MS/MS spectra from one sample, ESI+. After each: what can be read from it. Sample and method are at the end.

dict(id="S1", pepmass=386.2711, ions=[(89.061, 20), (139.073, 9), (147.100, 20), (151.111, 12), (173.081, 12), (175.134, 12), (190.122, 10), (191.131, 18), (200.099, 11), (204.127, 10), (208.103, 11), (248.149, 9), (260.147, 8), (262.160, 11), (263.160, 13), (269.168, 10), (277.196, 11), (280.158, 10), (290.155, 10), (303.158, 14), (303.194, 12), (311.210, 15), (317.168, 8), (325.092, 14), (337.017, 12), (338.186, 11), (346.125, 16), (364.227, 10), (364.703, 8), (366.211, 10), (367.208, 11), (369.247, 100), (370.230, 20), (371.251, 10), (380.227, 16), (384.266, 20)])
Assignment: Losses from the precursor: NH3 to 369.247. Low-mass fragments fit 89.061 C4H9O2+. Often a marker: 89.061 (polyethylene glycol unit); isomers are possible. Retention time: 3.0 min.

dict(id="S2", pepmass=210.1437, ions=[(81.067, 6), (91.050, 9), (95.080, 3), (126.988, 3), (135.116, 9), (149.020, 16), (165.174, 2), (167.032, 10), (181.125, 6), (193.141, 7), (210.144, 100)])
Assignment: Tentative composition C10H21NNaO2+. Another ion of the same compound would help confirm this. Retention time: 3.7 min.

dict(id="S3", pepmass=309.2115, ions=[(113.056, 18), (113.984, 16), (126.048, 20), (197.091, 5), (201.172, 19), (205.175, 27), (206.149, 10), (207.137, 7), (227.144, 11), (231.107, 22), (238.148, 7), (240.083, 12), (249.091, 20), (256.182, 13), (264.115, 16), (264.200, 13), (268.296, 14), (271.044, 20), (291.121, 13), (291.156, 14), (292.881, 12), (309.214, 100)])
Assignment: Tentative composition C15H30N2NaO3+. This scan alone may not settle the call. Much of the strong signal is not assigned to this ion. Retention time: 3.3 min.

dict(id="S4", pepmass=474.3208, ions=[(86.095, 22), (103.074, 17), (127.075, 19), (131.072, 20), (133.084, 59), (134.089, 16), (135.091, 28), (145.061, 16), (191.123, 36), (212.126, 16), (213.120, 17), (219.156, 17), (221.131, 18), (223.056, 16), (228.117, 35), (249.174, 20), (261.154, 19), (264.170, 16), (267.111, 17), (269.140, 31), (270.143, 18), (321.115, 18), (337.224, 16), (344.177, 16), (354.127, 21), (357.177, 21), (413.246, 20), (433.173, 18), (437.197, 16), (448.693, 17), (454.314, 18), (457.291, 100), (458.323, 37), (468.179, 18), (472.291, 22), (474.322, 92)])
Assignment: Losses from the precursor: NH3 to 457.291, HF to 454.314. Low-mass fragments fit 86.095 C5H12N+. Often a marker: 86.095 (leucine or isoleucine immonium); isomers are possible. Retention time: 3.2 min.

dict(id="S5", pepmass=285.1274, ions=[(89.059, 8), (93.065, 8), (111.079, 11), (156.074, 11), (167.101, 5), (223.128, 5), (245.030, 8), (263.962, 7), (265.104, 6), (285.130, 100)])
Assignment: Tentative composition C12H22NaO6+. Another ion of the same compound would help confirm this. Retention time: 3.0 min.
Assigned peaks: m/z 285.130 precursor; m/z 223.128 C11H20NaO3+ (loss of CH2O3); m/z 89.059 C4H9O2+

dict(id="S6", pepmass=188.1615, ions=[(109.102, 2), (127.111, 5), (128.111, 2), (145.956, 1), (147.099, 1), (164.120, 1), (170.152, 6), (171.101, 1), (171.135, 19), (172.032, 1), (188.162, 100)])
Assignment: Losses from the precursor: NH3 to 171.135, H2O to 170.152. Retention time: 3.7 min.

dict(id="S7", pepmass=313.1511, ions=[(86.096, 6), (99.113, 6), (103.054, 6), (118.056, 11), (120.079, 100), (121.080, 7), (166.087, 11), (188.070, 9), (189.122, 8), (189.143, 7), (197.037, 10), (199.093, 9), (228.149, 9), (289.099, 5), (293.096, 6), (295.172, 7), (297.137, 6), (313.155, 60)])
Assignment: [M+H]+ of C18H20N2O3; probably Phe-Phe, NC(Cc1ccccc1)C(=O)NC(Cc1ccccc1)C(=O)O or a near isomer. This scan alone may not settle the call. Retention time: 2.8 min.
Assigned peaks: m/z 313.155 precursor; m/z 188.070 C11H10NO2+; m/z 166.087 C9H12NO2+; m/z 103.054 C8H7+; m/z 86.096 C5H12N+
Ranked candidates for C18H20N2O3 [M+H]+: Phe-Phe, NC(Cc1ccccc1)C(=O)NC(Cc1ccccc1)C(=O)O, p=0.71; something else, p=0.29

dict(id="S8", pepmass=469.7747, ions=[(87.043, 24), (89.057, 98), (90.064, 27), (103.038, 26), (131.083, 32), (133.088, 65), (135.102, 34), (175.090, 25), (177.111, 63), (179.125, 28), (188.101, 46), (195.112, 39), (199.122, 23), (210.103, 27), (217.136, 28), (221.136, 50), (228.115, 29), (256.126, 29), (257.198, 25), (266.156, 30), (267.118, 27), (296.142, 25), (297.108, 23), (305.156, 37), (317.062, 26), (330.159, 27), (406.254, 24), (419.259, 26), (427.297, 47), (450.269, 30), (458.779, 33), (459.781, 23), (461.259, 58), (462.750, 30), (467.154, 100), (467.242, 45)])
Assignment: Low-mass fragments fit 103.038 C4H7O3+, 87.043 C4H7O2+. Retention time: 3.4 min.

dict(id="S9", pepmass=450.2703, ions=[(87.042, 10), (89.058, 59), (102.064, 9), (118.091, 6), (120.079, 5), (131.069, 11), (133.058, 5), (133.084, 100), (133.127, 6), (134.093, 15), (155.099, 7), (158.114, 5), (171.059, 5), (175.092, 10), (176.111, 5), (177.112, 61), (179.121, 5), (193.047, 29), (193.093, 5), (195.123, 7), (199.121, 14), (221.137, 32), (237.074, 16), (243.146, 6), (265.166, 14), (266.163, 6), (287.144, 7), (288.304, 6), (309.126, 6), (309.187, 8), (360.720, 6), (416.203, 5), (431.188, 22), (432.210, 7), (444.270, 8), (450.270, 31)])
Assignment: Low-mass fragments fit 102.064 C3H8N3O+, 89.058 C4H9O2+. Often a marker: 89.058 (polyethylene glycol unit); isomers are possible. Retention time: 3.3 min.

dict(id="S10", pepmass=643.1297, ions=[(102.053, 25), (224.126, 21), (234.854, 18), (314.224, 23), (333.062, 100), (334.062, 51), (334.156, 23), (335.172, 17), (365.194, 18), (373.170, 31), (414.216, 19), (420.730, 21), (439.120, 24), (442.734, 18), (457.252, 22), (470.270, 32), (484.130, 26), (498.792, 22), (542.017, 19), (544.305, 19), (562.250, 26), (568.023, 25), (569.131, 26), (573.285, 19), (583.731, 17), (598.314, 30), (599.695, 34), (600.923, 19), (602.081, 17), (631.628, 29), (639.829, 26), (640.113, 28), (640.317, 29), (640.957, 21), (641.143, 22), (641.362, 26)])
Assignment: Tentative composition C24H28N8NaO8S2+. This scan alone may not settle the call. Retention time: 3.5 min.

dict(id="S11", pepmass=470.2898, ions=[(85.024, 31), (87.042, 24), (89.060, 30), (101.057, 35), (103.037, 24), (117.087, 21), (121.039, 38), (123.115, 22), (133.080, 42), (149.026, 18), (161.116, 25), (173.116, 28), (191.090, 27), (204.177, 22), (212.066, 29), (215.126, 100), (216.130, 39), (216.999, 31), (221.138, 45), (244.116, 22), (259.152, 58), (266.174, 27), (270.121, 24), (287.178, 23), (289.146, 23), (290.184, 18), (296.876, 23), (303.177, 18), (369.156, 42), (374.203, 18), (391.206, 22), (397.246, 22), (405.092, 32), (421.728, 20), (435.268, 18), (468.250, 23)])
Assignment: Low-mass fragments fit 89.060 C4H9O2+, 87.042 C4H7O2+. Often a marker: 89.060 (polyethylene glycol unit); isomers are possible. Retention time: 3.7 min.

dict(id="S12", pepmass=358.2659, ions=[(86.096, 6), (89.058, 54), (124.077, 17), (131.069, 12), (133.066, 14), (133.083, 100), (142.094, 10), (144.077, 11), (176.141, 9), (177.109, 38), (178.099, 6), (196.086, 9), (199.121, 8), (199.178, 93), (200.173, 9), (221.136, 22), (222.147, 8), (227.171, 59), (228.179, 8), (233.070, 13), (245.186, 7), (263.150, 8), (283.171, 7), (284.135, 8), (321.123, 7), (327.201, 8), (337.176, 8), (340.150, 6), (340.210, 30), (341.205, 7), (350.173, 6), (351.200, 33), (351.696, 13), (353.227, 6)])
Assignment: Low-mass fragments fit 89.058 C4H9O2+, 86.096 C5H12N+. Often a marker: 89.058 (polyethylene glycol unit); isomers are possible. Retention time: 3.1 min.

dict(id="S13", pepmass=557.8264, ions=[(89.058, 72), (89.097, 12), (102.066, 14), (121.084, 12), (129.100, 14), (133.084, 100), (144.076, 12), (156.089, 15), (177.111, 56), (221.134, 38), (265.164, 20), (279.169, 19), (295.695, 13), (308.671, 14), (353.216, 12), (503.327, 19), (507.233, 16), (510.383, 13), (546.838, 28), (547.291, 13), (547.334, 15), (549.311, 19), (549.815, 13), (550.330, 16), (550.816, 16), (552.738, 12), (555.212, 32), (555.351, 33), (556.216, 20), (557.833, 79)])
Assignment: Low-mass fragments fit 121.084 C5H13O3+, 89.097 C5H13O+, 89.058 C4H9O2+. Often a marker: 89.058 (polyethylene glycol unit); isomers are possible. Retention time: 3.5 min.

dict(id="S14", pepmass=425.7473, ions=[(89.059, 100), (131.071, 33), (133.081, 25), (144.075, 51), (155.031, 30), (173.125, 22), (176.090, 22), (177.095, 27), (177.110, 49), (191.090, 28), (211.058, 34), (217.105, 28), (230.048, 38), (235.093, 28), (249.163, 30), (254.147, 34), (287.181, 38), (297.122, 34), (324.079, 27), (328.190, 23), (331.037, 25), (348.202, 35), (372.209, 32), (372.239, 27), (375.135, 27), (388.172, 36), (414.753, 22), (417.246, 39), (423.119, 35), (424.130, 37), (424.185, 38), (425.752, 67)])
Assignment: Low-mass fragments fit 144.075 C5H10N3O2+, 89.059 C4H9O2+. Often a marker: 89.059 (polyethylene glycol unit); isomers are possible. Retention time: 3.3 min.

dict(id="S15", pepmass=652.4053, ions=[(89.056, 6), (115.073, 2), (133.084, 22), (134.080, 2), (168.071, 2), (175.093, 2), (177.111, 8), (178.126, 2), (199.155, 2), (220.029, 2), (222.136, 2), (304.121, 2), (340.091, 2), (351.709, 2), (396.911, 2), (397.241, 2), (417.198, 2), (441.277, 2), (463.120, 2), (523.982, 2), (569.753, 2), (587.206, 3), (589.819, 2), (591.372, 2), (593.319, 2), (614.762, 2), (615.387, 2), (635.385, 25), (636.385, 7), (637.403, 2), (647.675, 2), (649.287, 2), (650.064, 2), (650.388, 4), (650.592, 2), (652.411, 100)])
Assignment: Tentative composition C28H62NO15+. Retention time: 3.0 min.
Assigned peaks: m/z 652.411 precursor; m/z 636.385 C27H58NO15+ (loss of CH4); m/z 635.385 C28H59O15+ (loss of NH3); m/z 220.029 C3H10NO10+; m/z 177.111 C8H17O4+; m/z 133.084 C6H13O3+

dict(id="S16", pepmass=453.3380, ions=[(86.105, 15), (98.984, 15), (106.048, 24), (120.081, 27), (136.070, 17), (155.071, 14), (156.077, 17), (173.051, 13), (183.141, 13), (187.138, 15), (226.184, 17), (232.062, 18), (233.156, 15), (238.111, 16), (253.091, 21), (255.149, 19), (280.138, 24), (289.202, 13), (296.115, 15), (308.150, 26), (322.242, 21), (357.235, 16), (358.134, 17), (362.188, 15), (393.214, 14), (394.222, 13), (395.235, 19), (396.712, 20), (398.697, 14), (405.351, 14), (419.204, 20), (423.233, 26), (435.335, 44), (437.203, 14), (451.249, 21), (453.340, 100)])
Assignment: Tentative composition C24H45N4O4+. This scan alone may not settle the call. Much of the strong signal is not assigned to this ion. Retention time: 2.8 min.

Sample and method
Source: Homo sapiens
Acquired on: maXis
Preparation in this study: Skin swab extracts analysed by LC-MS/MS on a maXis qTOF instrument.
Run details: material: skin swab extract
Project: skin swabs
Repository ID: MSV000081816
